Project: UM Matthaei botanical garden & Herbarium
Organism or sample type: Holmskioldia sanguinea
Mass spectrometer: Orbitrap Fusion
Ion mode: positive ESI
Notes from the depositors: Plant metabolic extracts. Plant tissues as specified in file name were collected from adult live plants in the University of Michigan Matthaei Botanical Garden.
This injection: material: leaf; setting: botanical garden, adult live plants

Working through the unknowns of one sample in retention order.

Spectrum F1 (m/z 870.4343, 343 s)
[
mz:81.034 ab:16.5 assignment:C5H5O+
mz:83.086 ab:8.0 assignment:C6H11+
mz:95.050 ab:8.1 assignment:C6H7O+
mz:109.101 ab:7.9 assignment:C8H13+
mz:111.081 ab:7.9 assignment:C7H11O+
mz:157.101 ab:8.4 assignment:C12H13+
mz:175.111 ab:13.2 assignment:C12H15O+
mz:193.122 ab:62.7 assignment:C12H17O2+
mz:199.133 ab:13.5 assignment:C11H19O3+
mz:211.133 ab:100.0 assignment:C12H19O3+
mz:227.128 ab:14.2 assignment:C12H19O4+
mz:267.159 ab:32.2 assignment:C15H23O4+
mz:283.154 ab:13.1 assignment:C15H23O5+
mz:285.169 ab:68.4 assignment:C15H25O5+
mz:301.165 ab:62.7 assignment:C15H25O6+
mz:439.269 ab:17.5 assignment:C24H39O7+
mz:493.279 ab:18.5 assignment:C27H41O8+
mz:511.290 ab:61.2 assignment:C27H43O9+
]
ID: Ion formula probably C39H68NO20+.

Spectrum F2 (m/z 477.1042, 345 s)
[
mz:85.029 ab:1.5
mz:105.034 ab:2.4
mz:109.064 ab:1.4
mz:229.180 ab:1.5
mz:241.049 ab:1.8
mz:255.065 ab:13.0 assignment:C15H11O4+
mz:269.044 ab:100.0 assignment:C15H9O5+
mz:295.997 ab:1.6
mz:301.070 ab:52.0 assignment:C16H13O6+
mz:361.199 ab:1.6
mz:459.274 ab:1.9
]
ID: Ion formula probably C22H21O12+. Confidence 0.86.

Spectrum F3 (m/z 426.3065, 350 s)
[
mz:59.007 ab:2.5
mz:59.050 ab:33.3 assignment:C3H7O+
mz:77.017 ab:3.1
mz:103.076 ab:10.4 assignment:C5H11O2+
mz:115.076 ab:3.7
mz:117.091 ab:6.9 assignment:C6H13O2+
mz:129.931 ab:3.0
mz:131.070 ab:100.0 assignment:C6H11O3+
mz:189.112 ab:5.7 assignment:C9H17O4+
mz:229.768 ab:3.3
mz:295.034 ab:3.1
mz:333.206 ab:3.7
mz:381.248 ab:7.7 assignment:C18H37O8+
mz:385.411 ab:3.0
mz:414.415 ab:3.6
]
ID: Ion formula probably C20H44NO8+. Confidence 0.67.

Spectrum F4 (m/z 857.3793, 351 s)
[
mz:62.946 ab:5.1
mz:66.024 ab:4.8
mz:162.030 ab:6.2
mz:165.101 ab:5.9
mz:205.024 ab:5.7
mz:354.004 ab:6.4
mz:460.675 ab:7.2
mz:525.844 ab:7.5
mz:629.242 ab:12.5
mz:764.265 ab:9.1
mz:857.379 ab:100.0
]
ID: Ion formula probably C39H62NaO19+. Another ion of the same compound would help confirm this.

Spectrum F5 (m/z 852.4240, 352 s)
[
mz:81.034 ab:5.5 assignment:C5H5O+
mz:85.029 ab:4.2 assignment:C4H5O2+
mz:95.050 ab:4.0
mz:97.029 ab:3.0
mz:145.101 ab:4.6 assignment:C11H13+
mz:147.117 ab:3.1
mz:163.112 ab:5.4 assignment:C11H15O+
mz:175.112 ab:4.2 assignment:C12H15O+
mz:193.122 ab:24.5 assignment:C12H17O2+
mz:209.117 ab:4.8 assignment:C12H17O3+
mz:211.133 ab:48.3 assignment:C12H19O3+
mz:227.127 ab:4.5 assignment:C12H19O4+
mz:267.159 ab:10.7 assignment:C15H23O4+
mz:283.154 ab:60.3 assignment:C15H23O5+
mz:285.170 ab:38.9 assignment:C15H25O5+
mz:457.260 ab:5.0 assignment:C27H37O6+
mz:475.269 ab:17.5 assignment:C27H39O7+
mz:493.280 ab:100.0 assignment:C27H41O8+
]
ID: Likely formula C39H62O19 ([M+NH4]+, ion C39H66NO19+). Confidence 0.70.

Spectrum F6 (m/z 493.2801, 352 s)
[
mz:67.055 ab:11.6 assignment:C5H7+
mz:81.034 ab:27.4 assignment:C5H5O+
mz:83.086 ab:13.8 assignment:C6H11+
mz:93.070 ab:13.5 assignment:C7H9+
mz:95.050 ab:11.7 assignment:C6H7O+
mz:107.086 ab:12.5 assignment:C8H11+
mz:119.086 ab:12.4 assignment:C9H11+
mz:121.102 ab:10.8 assignment:C9H13+
mz:123.081 ab:11.5 assignment:C8H11O+
mz:135.117 ab:12.0 assignment:C10H15+
mz:147.117 ab:15.8 assignment:C11H15+
mz:157.102 ab:16.2 assignment:C12H13+
mz:163.112 ab:31.8 assignment:C11H15O+
mz:175.112 ab:17.0 assignment:C12H15O+
mz:193.122 ab:72.0 assignment:C12H17O2+
mz:209.118 ab:14.9 assignment:C12H17O3+
mz:211.133 ab:60.4 assignment:C12H19O3+
mz:493.279 ab:100.0 assignment:C27H41O8+ precursor
]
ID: Ion formula probably C27H41O8+. Confidence 0.81.

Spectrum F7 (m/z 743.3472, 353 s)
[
mz:436.047 ab:4.0 assignment:C13H17NaO15+•
mz:469.203 ab:14.8
mz:473.327 ab:4.3 assignment:C29H45O5+
mz:503.459 ab:3.6
mz:515.211 ab:10.1 assignment:C22H36NaO12+
mz:653.958 ab:4.6
mz:711.319 ab:10.1 assignment:C33H52NaO15+
mz:743.346 ab:100.0 assignment:C34H56NaO16+ precursor
]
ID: Ion formula probably C34H56NaO16+. Confidence 0.56.

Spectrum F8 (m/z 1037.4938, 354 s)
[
mz:189.856 ab:1.3
mz:376.864 ab:1.1
mz:389.101 ab:3.5 assignment:C21H18NaO6+
mz:433.095 ab:8.8 assignment:C15H22NaO13+
mz:493.153 ab:3.8 assignment:C18H30NaO14+
mz:517.150 ab:1.9
mz:535.163 ab:23.0
mz:579.153 ab:41.7 assignment:C21H32NaO17+
mz:652.289 ab:1.2
mz:747.152 ab:1.9
mz:891.441 ab:6.3 assignment:C46H67O17+
mz:951.494 ab:2.1 assignment:C47H76NaO18+
mz:993.501 ab:25.5 assignment:C49H78NaO19+
mz:1037.492 ab:100.0 assignment:C50H78NaO21+ precursor
]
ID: Likely formula C50H78O21 ([M+Na]+, ion C50H78NaO21+). Likely class: Prenol lipids. Confidence 0.84.

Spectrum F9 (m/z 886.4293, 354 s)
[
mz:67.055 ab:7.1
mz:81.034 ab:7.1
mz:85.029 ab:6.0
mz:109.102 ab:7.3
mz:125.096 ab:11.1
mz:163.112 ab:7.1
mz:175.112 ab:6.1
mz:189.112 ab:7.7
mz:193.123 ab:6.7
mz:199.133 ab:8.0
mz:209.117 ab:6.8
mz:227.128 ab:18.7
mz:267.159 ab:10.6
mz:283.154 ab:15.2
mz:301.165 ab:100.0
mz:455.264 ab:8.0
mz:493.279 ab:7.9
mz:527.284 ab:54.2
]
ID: Fragments with one fitting formula: 163.112 C11H15O+, 125.096 C8H13O+, 109.102 C8H13+, 85.029 C4H5O2+, 81.034 C5H5O+. No formula scored well. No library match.

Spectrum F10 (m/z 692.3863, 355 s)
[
mz:81.034 ab:12.7 assignment:C5H5O+
mz:83.086 ab:8.6 assignment:C6H11+
mz:95.050 ab:5.1 assignment:C6H7O+
mz:111.081 ab:6.2 assignment:C7H11O+
mz:121.101 ab:2.4
mz:131.086 ab:2.6
mz:133.101 ab:3.6
mz:147.117 ab:6.9 assignment:C11H15+
mz:157.101 ab:6.7 assignment:C12H13+
mz:175.112 ab:14.0 assignment:C12H15O+
mz:193.122 ab:61.2 assignment:C12H17O2+
mz:211.133 ab:100.0 assignment:C12H19O3+
mz:267.159 ab:34.5 assignment:C15H23O4+
mz:285.170 ab:79.4 assignment:C15H25O5+
mz:385.236 ab:2.4
mz:459.273 ab:13.6
mz:477.285 ab:15.3
mz:495.295 ab:44.6 assignment:C27H43O8+
]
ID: Likely the lipid MGDG 24:4;O4 (C33H54O14, [M+NH4]+). Confidence 0.80.

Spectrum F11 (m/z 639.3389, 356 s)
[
mz:81.034 ab:33.7 assignment:C5H5O+
mz:83.086 ab:13.1 assignment:C6H11+
mz:95.050 ab:9.3 assignment:C6H7O+
mz:97.029 ab:7.8 assignment:C5H5O2+
mz:109.029 ab:9.2 assignment:C6H5O2+
mz:127.039 ab:8.8 assignment:C6H7O3+
mz:147.117 ab:13.6 assignment:C11H15+
mz:175.111 ab:10.8 assignment:C12H15O+
mz:193.122 ab:87.7 assignment:C12H17O2+
mz:211.133 ab:100.0 assignment:C12H19O3+
mz:267.160 ab:29.4 assignment:C15H23O4+
mz:285.169 ab:18.0
mz:355.176 ab:8.4 assignment:C18H27O7+
mz:459.269 ab:9.3
mz:477.286 ab:14.1 assignment:C27H41O7+
mz:495.296 ab:15.0 assignment:C27H43O8+
mz:621.328 ab:11.6 assignment:C33H49O11+
mz:639.335 ab:44.3 assignment:C33H51O12+ precursor
]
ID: Ion formula probably C33H51O12+. This scan alone may not settle the call. Confidence 0.70.

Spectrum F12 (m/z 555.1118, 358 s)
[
mz:84.035 ab:6.2
mz:307.058 ab:100.0 assignment:C16H12NaO5+
mz:469.110 ab:47.4 assignment:C22H22NaO10+
mz:511.123 ab:21.3 assignment:C24H24NaO11+
mz:555.111 ab:60.8 assignment:C25H24NaO13+ precursor
]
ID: Likely Biochanin A 7-(6-malonylglucoside), COc1ccc(-c2coc3cc(OC4OC(COC(=O)CC(=O)O)C(O)C(O)C4O)cc(O)c3c2=O)cc1 or a close isomer (C25H24O13, [M+Na]+). Confidence 0.71.
Candidates for C25H24O13 [M+Na]+, with the chance of each: Biochanin A 7-(6-malonylglucoside), COc1ccc(-c2coc3cc(OC4OC(COC(=O)CC(=O)O)C(O)C(O)C4O)cc(O)c3c2=O)cc1: 11%; COc1ccc(-c2cc(=O)c3c(O)cc(OC4OC(COC(=O)CC(=O)O)C(O)C(O)C4O)cc3o2)cc1: 7%; something else: 82%

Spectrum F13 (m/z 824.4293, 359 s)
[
mz:81.034 ab:5.6 assignment:C5H5O+
mz:85.029 ab:4.2 assignment:C4H5O2+
mz:89.899 ab:4.2
mz:93.070 ab:3.9
mz:135.117 ab:11.4 assignment:C10H15+
mz:175.112 ab:5.5 assignment:C12H15O+
mz:181.123 ab:6.9 assignment:C11H17O2+
mz:193.122 ab:18.9 assignment:C12H17O2+
mz:211.133 ab:28.0 assignment:C12H19O3+
mz:255.159 ab:78.9 assignment:C14H23O4+
mz:267.158 ab:21.2
mz:285.170 ab:16.1 assignment:C15H25O5+
mz:287.173 ab:4.6
mz:447.275 ab:30.4 assignment:C26H39O6+
mz:465.284 ab:100.0 assignment:C26H41O7+
mz:699.848 ab:6.6
]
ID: Ion formula probably C38H66NO18+. Confidence 0.51.

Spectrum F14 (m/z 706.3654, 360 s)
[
mz:79.910 ab:5.2
mz:81.034 ab:9.1 assignment:C5H5O+
mz:111.081 ab:7.2 assignment:C7H11O+
mz:133.102 ab:9.4 assignment:C10H13+
mz:151.112 ab:7.9 assignment:C10H15O+
mz:175.111 ab:6.3 assignment:C12H15O+
mz:189.091 ab:9.3 assignment:C12H13O2+
mz:193.123 ab:40.8 assignment:C12H17O2+
mz:207.103 ab:6.1 assignment:C12H15O3+
mz:211.133 ab:65.9 assignment:C12H19O3+
mz:225.112 ab:13.7 assignment:C12H17O4+
mz:267.159 ab:14.8 assignment:C15H23O4+
mz:285.170 ab:60.1 assignment:C15H25O5+
mz:299.148 ab:85.7
mz:336.047 ab:6.0
mz:387.701 ab:5.6
mz:491.264 ab:19.1
mz:509.274 ab:100.0 assignment:C27H41O9+
]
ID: A weak lead: MGDG 24:5;O5, C33H52O15, [M+NH4]+. Confidence 0.64.

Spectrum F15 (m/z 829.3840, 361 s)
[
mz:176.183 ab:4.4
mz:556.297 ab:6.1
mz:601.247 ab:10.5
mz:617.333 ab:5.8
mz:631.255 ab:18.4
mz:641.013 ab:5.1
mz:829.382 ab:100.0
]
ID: Ion formula probably C38H62NaO18+. This scan alone may not settle the call.

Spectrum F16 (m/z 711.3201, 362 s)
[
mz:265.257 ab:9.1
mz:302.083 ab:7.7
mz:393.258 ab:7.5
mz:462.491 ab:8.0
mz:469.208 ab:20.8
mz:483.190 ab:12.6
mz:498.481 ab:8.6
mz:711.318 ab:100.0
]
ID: Ion formula C33H52NaO15+; adduct and structure open. Another ion of the same compound would help confirm this.

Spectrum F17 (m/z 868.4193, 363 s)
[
mz:67.055 ab:5.2 assignment:C5H7+
mz:81.034 ab:7.3 assignment:C5H5O+
mz:163.112 ab:13.1 assignment:C11H15O+
mz:178.195 ab:5.6
mz:193.124 ab:5.9 assignment:C12H17O2+
mz:199.134 ab:6.7 assignment:C11H19O3+
mz:209.117 ab:11.4 assignment:C12H17O3+
mz:210.124 ab:6.8
mz:227.127 ab:14.0
mz:267.159 ab:10.0 assignment:C15H23O4+
mz:274.060 ab:5.5
mz:283.154 ab:100.0 assignment:C15H23O5+
mz:301.164 ab:73.8 assignment:C15H25O6+
mz:474.261 ab:7.0
mz:475.270 ab:11.6 assignment:C27H39O7+
mz:491.263 ab:8.4 assignment:C27H39O8+
mz:492.271 ab:7.7
mz:509.275 ab:95.2 assignment:C27H41O9+
]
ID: Ion formula probably C39H66NO20+.

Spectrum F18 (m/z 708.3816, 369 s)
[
mz:81.034 ab:17.2 assignment:C5H5O+
mz:83.086 ab:16.9 assignment:C6H11+
mz:109.101 ab:9.6 assignment:C8H13+
mz:111.081 ab:10.0 assignment:C7H11O+
mz:125.096 ab:10.1 assignment:C8H13O+
mz:175.112 ab:14.9 assignment:C12H15O+
mz:193.122 ab:78.3 assignment:C12H17O2+
mz:199.133 ab:14.4 assignment:C11H19O3+
mz:209.117 ab:11.1 assignment:C12H17O3+
mz:211.133 ab:100.0 assignment:C12H19O3+
mz:227.128 ab:15.4 assignment:C12H19O4+
mz:267.160 ab:34.4 assignment:C15H23O4+
mz:283.154 ab:14.1 assignment:C15H23O5+
mz:285.169 ab:74.5 assignment:C15H25O5+
mz:301.165 ab:87.5 assignment:C15H25O6+
mz:439.272 ab:8.5
mz:493.276 ab:24.3
mz:511.290 ab:55.5 assignment:C27H43O9+
]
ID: Likely formula C33H54O15 ([M+NH4]+, ion C33H58NO15+). Confidence 0.85.

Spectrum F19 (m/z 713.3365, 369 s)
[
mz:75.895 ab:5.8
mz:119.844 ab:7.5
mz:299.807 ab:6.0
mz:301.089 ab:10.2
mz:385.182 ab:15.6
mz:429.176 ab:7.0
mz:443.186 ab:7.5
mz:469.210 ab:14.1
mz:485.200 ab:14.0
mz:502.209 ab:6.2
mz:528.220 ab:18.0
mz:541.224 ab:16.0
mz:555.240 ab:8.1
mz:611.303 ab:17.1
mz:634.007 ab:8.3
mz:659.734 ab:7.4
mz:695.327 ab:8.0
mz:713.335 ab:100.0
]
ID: Ion formula probably C33H54NaO15+. Another ion of the same compound would help confirm this.

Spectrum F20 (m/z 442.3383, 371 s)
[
mz:57.034 ab:8.3 assignment:C3H5O+
mz:59.050 ab:100.0 assignment:C3H7O+
mz:99.081 ab:3.1
mz:101.097 ab:2.6
mz:115.076 ab:4.3 assignment:C6H11O2+
mz:117.091 ab:69.7 assignment:C6H13O2+
mz:175.133 ab:26.3 assignment:C9H19O3+
mz:233.175 ab:7.1 assignment:C12H25O4+
mz:251.186 ab:2.6
mz:291.216 ab:1.1
mz:425.311 ab:5.8 assignment:C21H45O8+
]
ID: Likely PPG (7), CC(O)COC(C)COC(C)COC(C)COC(C)COC(C)COC(C)CO (C21H44O8, [M+NH4]+). Likely class: Organooxygen compounds. Confidence 0.86.
Candidates for C21H44O8 [M+NH4]+, with the chance of each: PPG (7), CC(O)COC(C)COC(C)COC(C)COC(C)COC(C)COC(C)CO: 86%; CC(O)COCC(C)OCC(C)OCC(C)OCC(C)OCC(C)OCC(C)O: 3%; something else: 11%

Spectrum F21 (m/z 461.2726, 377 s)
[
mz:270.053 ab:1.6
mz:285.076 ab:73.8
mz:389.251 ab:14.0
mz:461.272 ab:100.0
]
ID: Ion formula C21H42NaO9+; adduct and structure open. Another ion of the same compound would help confirm this.

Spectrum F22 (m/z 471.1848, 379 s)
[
mz:84.958 ab:2.6
mz:195.063 ab:15.2 assignment:C8H12NaO4+
mz:213.073 ab:12.6 assignment:C8H14NaO5+
mz:259.981 ab:2.8
mz:281.099 ab:28.7
mz:299.110 ab:27.5 assignment:C12H20NaO7+
mz:367.138 ab:18.2 assignment:C16H24NaO8+
mz:385.145 ab:19.4
mz:471.183 ab:100.0 assignment:C20H32NaO11+ precursor
]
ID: Ion formula C20H32NaO11+; adduct and structure open. Likely class: Carboxylic acids and derivatives. Confidence 1.00.

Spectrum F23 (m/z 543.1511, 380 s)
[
mz:241.050 ab:1.1
mz:269.044 ab:100.0 assignment:C15H9O5+
mz:270.052 ab:43.8 assignment:C15H10O5+•
mz:271.060 ab:7.1 assignment:C15H11O5+
mz:367.118 ab:16.3 assignment:C21H19O6+
]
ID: Ion formula probably C27H27O12+. This scan alone may not settle the call. Confidence 0.61.

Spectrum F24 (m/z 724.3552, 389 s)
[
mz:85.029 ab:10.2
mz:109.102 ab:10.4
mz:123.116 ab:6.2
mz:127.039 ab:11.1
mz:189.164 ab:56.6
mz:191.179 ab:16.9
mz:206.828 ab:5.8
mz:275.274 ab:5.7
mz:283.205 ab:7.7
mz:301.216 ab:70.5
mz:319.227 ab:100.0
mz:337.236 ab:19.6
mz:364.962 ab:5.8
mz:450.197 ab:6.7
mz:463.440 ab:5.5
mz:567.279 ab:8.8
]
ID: Fragments with one fitting formula: 127.039 C6H7O3+, 109.102 C8H13+, 85.029 C4H5O2+. No formula scored well. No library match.

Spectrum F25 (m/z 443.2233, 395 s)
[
mz:59.050 ab:3.9 assignment:C3H7O+
mz:65.884 ab:1.9
mz:117.090 ab:2.3 assignment:C6H13O2+
mz:201.203 ab:2.0
mz:351.175 ab:3.2 assignment:C13H24N6NaO4+
mz:352.958 ab:2.0
mz:381.186 ab:20.7 assignment:C14H26N6NaO5+
mz:383.203 ab:5.9 assignment:C14H28N6NaO5+
mz:413.212 ab:13.9 assignment:C15H30N6NaO6+
mz:443.222 ab:100.0 assignment:C16H32N6NaO7+ precursor
]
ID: Ion formula probably C16H32N6NaO7+. Confidence 0.66.
